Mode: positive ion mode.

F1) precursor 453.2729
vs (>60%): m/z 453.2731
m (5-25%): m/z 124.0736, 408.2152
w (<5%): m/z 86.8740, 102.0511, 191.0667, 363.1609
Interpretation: Tentatively CN(C)CC(O)COc1ccc(C(C)(C)c2ccc(OCC(O)CN(C)C)cc2)cc1 (C25H38N2O4, [M+Na]+). Likely class: Benzene and substituted derivatives. Another ion of the same compound would help confirm this. Confidence 0.58. Eluted at 5.3 min.
Fragment ions: 124.0736 C5H11NNaO+ | 408.2152 C23H31NNaO4+ | 453.2731 C25H38N2NaO4+ precursor

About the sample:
Source given for the study: Coral
MS platform: Q Exactive
Run details: material: whole coral
Title: Coral Organelles
Repository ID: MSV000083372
